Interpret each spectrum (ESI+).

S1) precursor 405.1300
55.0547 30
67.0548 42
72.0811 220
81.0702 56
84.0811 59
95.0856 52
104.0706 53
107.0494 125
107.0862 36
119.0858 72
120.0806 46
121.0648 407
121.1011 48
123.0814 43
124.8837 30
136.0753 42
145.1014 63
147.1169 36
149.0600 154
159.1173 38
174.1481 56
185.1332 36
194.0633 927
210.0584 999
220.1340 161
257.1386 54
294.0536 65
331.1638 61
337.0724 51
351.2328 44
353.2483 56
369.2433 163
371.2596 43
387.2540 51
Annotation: Ion formula probably C22H22NaO6+. Another ion of the same compound would help confirm this. Much of the strong signal is not assigned to this ion. tR 4.2 min.

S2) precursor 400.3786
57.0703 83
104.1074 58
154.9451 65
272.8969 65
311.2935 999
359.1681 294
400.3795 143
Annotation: Peaks explained: 311.2935 C20H39O2+, 57.0703 C4H9+. Ion formula probably C24H50NO3+. Estimated probability 0.86. tR 7.8 min.
Ranked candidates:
2-hydroxyethyl-dimethyl-(2-octadecanoyloxyethyl)azanium, CCCCCCCCCCCCCCCCCC(=O)OCC[N+](C)(C)CCO as [M]+ 0.17
Lauric anhydride, CCCCCCCCCCCC(=O)OC(=O)CCCCCCCCCCC as [M+NH4]+ 0.03
not listed 0.80

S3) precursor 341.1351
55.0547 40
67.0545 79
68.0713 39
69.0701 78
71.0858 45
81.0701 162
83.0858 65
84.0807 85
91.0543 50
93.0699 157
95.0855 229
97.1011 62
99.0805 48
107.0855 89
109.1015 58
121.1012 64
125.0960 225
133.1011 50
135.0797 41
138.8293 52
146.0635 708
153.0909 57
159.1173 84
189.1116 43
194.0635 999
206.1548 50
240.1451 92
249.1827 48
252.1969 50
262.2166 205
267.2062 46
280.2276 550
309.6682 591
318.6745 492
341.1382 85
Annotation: Low-mass fragments fit 125.0960 C8H13O+, 95.0855 C7H11+, 81.0701 C6H9+. tR 4.3 min.

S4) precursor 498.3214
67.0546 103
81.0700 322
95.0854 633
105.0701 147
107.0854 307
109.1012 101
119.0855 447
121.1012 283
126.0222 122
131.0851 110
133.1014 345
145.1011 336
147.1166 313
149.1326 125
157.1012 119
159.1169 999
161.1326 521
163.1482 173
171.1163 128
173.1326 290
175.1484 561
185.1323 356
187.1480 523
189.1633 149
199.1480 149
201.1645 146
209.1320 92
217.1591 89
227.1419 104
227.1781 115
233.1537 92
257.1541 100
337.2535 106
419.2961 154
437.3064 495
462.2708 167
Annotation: Tentative formulas, best first: C30H44NO5+, score 0.80. Low-mass fragments fit 161.1326 C12H17+, 159.1169 C12H15+, 95.0854 C7H11+. tR 4.8 min.

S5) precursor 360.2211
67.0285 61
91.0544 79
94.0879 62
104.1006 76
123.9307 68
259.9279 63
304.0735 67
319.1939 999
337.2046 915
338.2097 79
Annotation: Low-mass fragments fit 91.0544 C7H7+, 67.0285 C3H3N2+. tR 7.9 min.

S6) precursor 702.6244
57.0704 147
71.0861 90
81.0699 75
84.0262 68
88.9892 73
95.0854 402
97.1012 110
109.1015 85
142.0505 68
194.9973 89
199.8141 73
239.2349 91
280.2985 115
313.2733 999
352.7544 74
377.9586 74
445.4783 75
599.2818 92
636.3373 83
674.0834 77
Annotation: Low-mass fragments fit 97.1012 C7H13+, 95.0854 C7H11+, 57.0704 C4H9+. tR 10.8 min.

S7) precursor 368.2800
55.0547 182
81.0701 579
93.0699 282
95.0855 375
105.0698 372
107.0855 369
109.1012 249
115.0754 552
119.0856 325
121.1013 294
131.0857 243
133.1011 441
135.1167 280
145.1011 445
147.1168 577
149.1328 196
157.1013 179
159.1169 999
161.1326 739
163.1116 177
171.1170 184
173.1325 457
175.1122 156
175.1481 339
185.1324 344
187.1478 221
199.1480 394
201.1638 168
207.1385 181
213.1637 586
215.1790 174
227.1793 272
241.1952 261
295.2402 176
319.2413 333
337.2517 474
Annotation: Main product ions: 173.1325 C13H17+, 161.1326 C12H17+, 159.1169 C12H15+, 147.1168 C11H15+, 115.0754 C6H11O2+, 81.0701 C6H9+. Tentatively Tetrahydrocorticosterone, CC12CC(O)C3C(CCC4CC(O)CCC43C)C1CCC2C(=O)CO (C21H34O4, [M+NH4]+). Class: Steroids and steroid derivatives. Estimated probability 0.53. tR 5.3 min.
Ranked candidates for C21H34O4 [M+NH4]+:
Tetrahydrocorticosterone, CC12CC(O)C3C(CCC4CC(O)CCC43C)C1CCC2C(=O)CO 0.53
COC(=O)C1CCC2C3CCC4CC(O)CCC4(C)C3C(O)CC12C 0.04
COC(=O)C1CC(O)C2C3CCC4CC(O)CCC4(C)C3CCC12C 0.04
not listed 0.39

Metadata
Organism or sample type: Mus musculus
Mass spectrometer: Q Exactive
Run details: latitude and longitude as deposited: 42.06 N, 87.67 W; method: C18 reverse phase, positive mode, Q Exactive; treatment: MV; extract: methanol-water (1:1); time: pre sleep deprivation; material: stool; strain: C57BL/6N; sleep: sleep deprivation
Project: ONR Primary - Stool
